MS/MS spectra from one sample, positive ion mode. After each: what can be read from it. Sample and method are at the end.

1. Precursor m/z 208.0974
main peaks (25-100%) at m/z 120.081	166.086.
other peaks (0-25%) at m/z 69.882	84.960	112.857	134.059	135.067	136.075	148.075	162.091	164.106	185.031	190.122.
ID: [M+H]+ of C11H13NO3; best candidate, uncertain: N-acetylphenylalanine, CC(=O)NC(Cc1ccccc1)C(=O)O. Class: Carboxylic acids and derivatives. Estimated probability 0.61. Elutes at 38.3 min.
Possible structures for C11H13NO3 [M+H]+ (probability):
- N-acetylphenylalanine, CC(=O)NC(Cc1ccccc1)C(=O)O, p=0.61
- other, p=0.39
Fragment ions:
- 166.086: C9H12NO2+ (loss of C2H2O)
- 162.091: C10H12NO+ (loss of CH2O2)
- 136.075: C8H10NO+ (loss of C3H4O2)
- 120.081: C8H10N+ (loss of C3H4O3)

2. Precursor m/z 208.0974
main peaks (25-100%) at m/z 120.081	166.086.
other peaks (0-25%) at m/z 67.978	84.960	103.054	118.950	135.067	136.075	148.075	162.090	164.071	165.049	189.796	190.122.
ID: [M+H]+ of C11H13NO3; best candidate, uncertain: N-acetylphenylalanine, CC(=O)NC(Cc1ccccc1)C(=O)O. Estimated probability 0.61. Elutes at 38.3 min.
Possible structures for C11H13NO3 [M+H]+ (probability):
- N-acetylphenylalanine, CC(=O)NC(Cc1ccccc1)C(=O)O, p=0.61
- other, p=0.39
Fragment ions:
- 166.086: C9H12NO2+ (loss of C2H2O)
- 162.090: C10H12NO+ (loss of CH2O2)
- 148.075: C9H10NO+ (loss of C2H4O2)
- 136.075: C8H10NO+ (loss of C3H4O2)
- 120.081: C8H10N+ (loss of C3H4O3)

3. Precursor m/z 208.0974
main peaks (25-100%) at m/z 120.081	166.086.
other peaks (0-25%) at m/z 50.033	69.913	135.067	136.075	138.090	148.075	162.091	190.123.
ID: [M+H]+ of C11H13NO3; best candidate, uncertain: N-acetylphenylalanine, CC(=O)NC(Cc1ccccc1)C(=O)O. Class: Carboxylic acids and derivatives. Estimated probability 0.61. Elutes at 38.4 min.
Possible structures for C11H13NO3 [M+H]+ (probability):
- N-acetylphenylalanine, CC(=O)NC(Cc1ccccc1)C(=O)O, p=0.61
- other, p=0.39
Fragment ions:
- 166.086: C9H12NO2+ (loss of C2H2O)
- 162.091: C10H12NO+ (loss of CH2O2)
- 148.075: C9H10NO+ (loss of C2H4O2)
- 136.075: C8H10NO+ (loss of C3H4O2)
- 120.081: C8H10N+ (loss of C3H4O3)

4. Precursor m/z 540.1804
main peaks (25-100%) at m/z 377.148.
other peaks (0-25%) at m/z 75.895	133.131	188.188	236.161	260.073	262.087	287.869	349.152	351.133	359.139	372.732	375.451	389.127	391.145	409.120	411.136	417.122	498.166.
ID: Ion formula probably C27H30N3O7S+. Estimated probability 0.68. Elutes at 38.4 min.
Fragment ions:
- 498.166: C25H28N3O6S+ (loss of C2H2O)
- 411.136: C22H23N2O4S+
- 409.120: C22H21N2O4S+
- 389.127: C26H17N2O2+
- 377.148: C22H21N2O4+
- 359.139: C22H19N2O3+
- 351.133: C20H19N2O4+
- 262.087: C14H16NO2S+

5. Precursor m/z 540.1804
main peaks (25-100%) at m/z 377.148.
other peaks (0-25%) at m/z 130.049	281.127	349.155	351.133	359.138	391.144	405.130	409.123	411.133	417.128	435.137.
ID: Ion formula probably C27H30N3O7S+. Estimated probability 0.68. Elutes at 38.4 min.
Fragment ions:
- 435.137: C24H23N2O4S+
- 417.128: C24H21N2O3S+
- 411.133: C25H19N2O4+
- 405.130: C24H21O6+
- 377.148: C22H21N2O4+
- 359.138: C22H19N2O3+
- 351.133: C20H19N2O4+
- 281.127: C17H17N2O2+
- 130.049: C5H8NO3+

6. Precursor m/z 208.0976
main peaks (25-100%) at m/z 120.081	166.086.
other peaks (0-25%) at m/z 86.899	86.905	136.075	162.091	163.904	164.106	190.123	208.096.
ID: [M+H]+ of C11H13NO3; best candidate, uncertain: N-acetylphenylalanine, CC(=O)NC(Cc1ccccc1)C(=O)O. Class: Carboxylic acids and derivatives. Estimated probability 0.61. Elutes at 38.4 min.
Possible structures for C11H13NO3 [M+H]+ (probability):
- N-acetylphenylalanine, CC(=O)NC(Cc1ccccc1)C(=O)O, p=0.61
- other, p=0.39
Fragment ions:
- 208.096: precursor
- 166.086: C9H12NO2+ (loss of C2H2O)
- 162.091: C10H12NO+ (loss of CH2O2)
- 136.075: C8H10NO+ (loss of C3H4O2)
- 120.081: C8H10N+ (loss of C3H4O3)

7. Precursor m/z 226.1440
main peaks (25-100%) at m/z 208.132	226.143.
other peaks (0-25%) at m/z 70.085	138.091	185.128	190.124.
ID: Likely formula C12H19NO3 ([M+H]+, ion C12H20NO3+). Estimated probability 0.88. Elutes at 38.4 min.
Possible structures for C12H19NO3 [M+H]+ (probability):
- CC1CC1(C(=O)O)C1(O)CN2CCC1CC2, p=0.09
- CCCC(=O)C1C(=N)C(O)C(C)(C)CC1=O (in silico), p=0.07
- other, p=0.84
Fragment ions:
- 226.143: precursor
- 208.132: C12H18NO2+ (loss of H2O)
- 138.091: C8H12NO+ (loss of C4H8O2)

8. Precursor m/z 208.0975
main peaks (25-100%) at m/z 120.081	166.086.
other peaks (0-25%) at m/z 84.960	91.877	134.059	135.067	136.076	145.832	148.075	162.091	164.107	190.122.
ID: [M+H]+ of C11H13NO3; best candidate, uncertain: N-acetylphenylalanine, CC(=O)NC(Cc1ccccc1)C(=O)O. Estimated probability 0.61. Elutes at 38.4 min.
Possible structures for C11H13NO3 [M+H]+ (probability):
- N-acetylphenylalanine, CC(=O)NC(Cc1ccccc1)C(=O)O, p=0.61
- other, p=0.39
Fragment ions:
- 166.086: C9H12NO2+ (loss of C2H2O)
- 162.091: C10H12NO+ (loss of CH2O2)
- 136.076: C8H10NO+ (loss of C3H4O2)
- 120.081: C8H10N+ (loss of C3H4O3)

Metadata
Source: Streptomyces coelicolor
Mass spectrometer: Diones UltiMate 3000
Preparation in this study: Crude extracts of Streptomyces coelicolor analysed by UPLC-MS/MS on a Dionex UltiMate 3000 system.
Study: Streptomyces data August 2019
Repository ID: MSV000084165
